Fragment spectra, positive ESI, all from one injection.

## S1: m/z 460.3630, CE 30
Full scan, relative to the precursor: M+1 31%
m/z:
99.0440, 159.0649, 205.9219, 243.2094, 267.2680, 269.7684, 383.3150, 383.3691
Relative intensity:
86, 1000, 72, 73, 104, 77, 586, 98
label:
C5H7O2+, C7H11O4+, -, C18H27+, C18H35O+, -, C23H43O4+ (C2H7NO2 lost), -
Call: Best ion formula, uncertain: C25H50NO6+. tR 6.9 min.

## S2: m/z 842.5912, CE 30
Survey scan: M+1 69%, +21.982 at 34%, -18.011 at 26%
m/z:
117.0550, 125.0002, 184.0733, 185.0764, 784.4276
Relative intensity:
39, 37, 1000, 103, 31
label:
-, -, C5H15NO4P+, -, -
Call: Ion C46H85NO10P+, likely [M+H]+ of C46H84NO10P; structure open. Estimated probability 0.84. tR 6.9 min.

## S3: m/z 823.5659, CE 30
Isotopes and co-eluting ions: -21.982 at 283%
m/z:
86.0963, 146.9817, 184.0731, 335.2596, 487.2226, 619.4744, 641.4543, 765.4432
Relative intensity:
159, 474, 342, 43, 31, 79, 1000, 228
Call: Tentatively the lipid PC 38:6;O (C46H80NO9P, [M+H]+). What was isolated is the M+1 isotope of that ion. Estimated probability 0.65. tR 6.9 min.

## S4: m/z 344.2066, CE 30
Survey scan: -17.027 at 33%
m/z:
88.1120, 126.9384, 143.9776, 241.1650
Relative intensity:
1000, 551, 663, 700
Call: Best ion formula, uncertain: C17H30NO6+. Another ion of the same compound would help confirm this. tR 6.9 min.

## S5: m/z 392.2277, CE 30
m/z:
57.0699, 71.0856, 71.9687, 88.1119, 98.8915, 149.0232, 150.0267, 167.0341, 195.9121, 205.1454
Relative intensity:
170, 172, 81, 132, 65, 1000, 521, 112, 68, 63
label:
C4H9+, C5H11+, -, -, -, C8H5O3+, -, C8H7O4+, -, -
Call: Best ion formula, uncertain: C18H34NO8+. The call may need more than this one scan. Estimated probability 0.73. The spectrum may be mixed. tR 6.9 min.

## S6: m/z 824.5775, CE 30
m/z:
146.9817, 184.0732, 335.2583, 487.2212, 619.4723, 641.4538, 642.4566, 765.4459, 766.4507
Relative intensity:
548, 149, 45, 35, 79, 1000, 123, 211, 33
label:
-, C5H15NO4P+, C21H35O3+, -, -, C36H66O7P+, -, -, -
Call: Likely the lipid PC 38:5;O (C46H82NO9P, [M+H]+). This scan alone may not settle the call. Estimated probability 0.77. The spectrum may be mixed. tR 6.9 min.

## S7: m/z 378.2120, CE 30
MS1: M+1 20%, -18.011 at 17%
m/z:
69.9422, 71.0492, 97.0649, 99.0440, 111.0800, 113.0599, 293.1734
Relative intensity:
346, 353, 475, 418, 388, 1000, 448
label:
-, C4H7O+, C6H9O+, C5H7O2+, C7H11O+, C6H9O2+, -
Call: Ion C17H32NO8+, likely [M+NH4]+ of C17H28O8; structure open. This scan alone may not settle the call. Estimated probability 0.86. tR 6.9 min.
Candidates for C17H28O8 [M+NH4]+, with the chance of each: 34% C(OCC(COCC1CO1)(COCC1CO1)COCC1CO1)C1CO1 | 5% CCC(=O)OCC(COC(=O)CC)(COC(=O)CC)COC(=O)CC | 61% something else

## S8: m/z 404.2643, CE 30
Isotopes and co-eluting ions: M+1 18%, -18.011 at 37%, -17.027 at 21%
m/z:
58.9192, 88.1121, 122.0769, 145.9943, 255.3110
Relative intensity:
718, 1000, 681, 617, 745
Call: Best ion formula, uncertain: C20H38NO7+. This scan alone may not settle the call. Much of the strong signal is not assigned to this ion. tR 6.9 min.

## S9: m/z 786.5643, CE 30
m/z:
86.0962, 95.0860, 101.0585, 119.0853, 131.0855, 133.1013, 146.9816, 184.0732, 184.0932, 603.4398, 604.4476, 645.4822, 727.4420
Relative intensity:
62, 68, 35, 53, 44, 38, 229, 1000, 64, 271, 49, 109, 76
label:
C5H12N+, C7H11+, -, C9H11+, C10H11+, -, -, C5H15NO4P+, -, -, -, C36H70O7P+, -
Call: Best ion formula, uncertain: C43H81NO9P+. The spectrum may be mixed. tR 6.9 min.

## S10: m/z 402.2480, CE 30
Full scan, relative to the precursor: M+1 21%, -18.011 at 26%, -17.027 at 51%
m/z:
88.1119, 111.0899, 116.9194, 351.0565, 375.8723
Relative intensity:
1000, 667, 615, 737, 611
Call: Best ion formula, uncertain: C20H36NO7+. Another ion of the same compound would help confirm this. Much of the strong signal is not assigned to this ion. tR 6.9 min.

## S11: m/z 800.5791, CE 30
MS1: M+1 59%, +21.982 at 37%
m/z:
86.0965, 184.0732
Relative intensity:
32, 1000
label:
-, C5H15NO4P+
Call: Best ion formula, uncertain: C44H83NO9P+. Likely class: Glycerophospholipids. Estimated probability 0.88. tR 6.9 min.

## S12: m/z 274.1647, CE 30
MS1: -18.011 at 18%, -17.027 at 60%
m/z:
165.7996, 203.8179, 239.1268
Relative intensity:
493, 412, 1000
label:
-, -, C13H19O4+ (H2O + NH3 lost)
Call: Ion C13H24NO5+, likely [M+NH4]+ of C13H20O5; structure open. This scan alone may not settle the call. Estimated probability 0.91. tR 6.9 min.

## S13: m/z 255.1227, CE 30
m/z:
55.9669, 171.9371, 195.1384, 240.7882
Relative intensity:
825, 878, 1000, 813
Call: Best ion formula, uncertain: C13H19O5+. This scan alone may not settle the call. Much of the strong signal is not assigned to this ion. The spectrum may be mixed. tR 6.9 min.

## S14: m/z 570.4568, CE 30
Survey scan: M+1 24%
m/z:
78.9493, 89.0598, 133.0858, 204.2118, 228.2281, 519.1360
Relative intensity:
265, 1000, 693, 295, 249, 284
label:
-, C4H9O2+, C6H13O3+, -, -, -
Call: Ion C29H64NO9+, likely [M+NH4]+ of C29H60O9; structure open. Likely class: Organooxygen compounds. This scan alone may not settle the call. Estimated probability 0.91. tR 6.9 min.
Candidates for C29H60O9 [M+NH4]+, with the chance of each: 19% CCCCCCCCCCCCCOCCOCCOCCOCCOCCOCCOCCOCCO | 3% CCCCCCCCCCCCOCC(C)OCCOCCOCCOCCOCCOCCOCCO | 3% CC(C)CCCCCCCCCCOCCOCCOCCOCCOCCOCCOCCOCCO | 75% something else

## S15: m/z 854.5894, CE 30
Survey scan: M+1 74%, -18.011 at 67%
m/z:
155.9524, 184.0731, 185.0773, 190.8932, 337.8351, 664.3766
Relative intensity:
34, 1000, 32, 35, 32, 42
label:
-, C5H15NO4P+, -, -, -, -
Call: Tentatively the lipid PS 41:4 (C47H84NO10P, [M+H]+). Estimated probability 0.55. tR 6.9 min.

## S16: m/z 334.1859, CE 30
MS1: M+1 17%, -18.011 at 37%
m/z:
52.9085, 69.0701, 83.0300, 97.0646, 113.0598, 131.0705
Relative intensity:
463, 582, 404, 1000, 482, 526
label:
-, C5H9+, -, C6H9O+, C6H9O2+, C6H11O3+
Call: Ion C15H28NO7+, likely [M+NH4]+ of C15H24O7; structure open. This scan alone may not settle the call. Estimated probability 0.75. tR 6.9 min.

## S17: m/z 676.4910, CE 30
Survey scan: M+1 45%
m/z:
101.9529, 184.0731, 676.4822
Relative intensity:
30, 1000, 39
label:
-, C5H15NO4P+, C36H71NO8P+ precursor
Call: Ion C36H71NO8P+, likely [M+H]+ of C36H70NO8P; structure open. Likely class: Glycerophospholipids. Estimated probability 0.89. tR 6.9 min.

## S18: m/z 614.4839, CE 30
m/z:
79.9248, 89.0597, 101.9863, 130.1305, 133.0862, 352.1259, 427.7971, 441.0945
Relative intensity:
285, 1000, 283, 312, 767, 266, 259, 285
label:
-, C4H9O2+, -, -, C6H13O3+, -, -, -
Call: Best ion formula, uncertain: C31H68NO10+. Estimated probability 0.69. tR 6.9 min.
Candidates for C31H64O10 [M+NH4]+, with the chance of each: 22% CCCCCCCCCCCCCOCCOCCOCCOCCOCCOCCOCCOCCOCCO | 78% something else

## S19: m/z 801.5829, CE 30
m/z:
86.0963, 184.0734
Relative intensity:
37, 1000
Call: Tentatively the lipid PC 36:3;O (C44H82NO9P, [M+H]+). What was isolated is the M+1 isotope of that ion. Estimated probability 0.60. The spectrum may be mixed. tR 6.9 min.

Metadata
Organism: Caenorhabditis elegans
Mass spectrometer: Thermo Orbitrap ID-X Tribrid
Sample metadata: material: whole worms (day 1 adults); genotype: wild type; time: day 1 adult; medium: NGM plates with OP50, 51 mM NaCl; method: positive mode lipidomics, C18; chromatography: Reversed phase; Thermo Accucore Vanquish C18+ UHPLC (100 x 2.1mm, 1.5um)
Title: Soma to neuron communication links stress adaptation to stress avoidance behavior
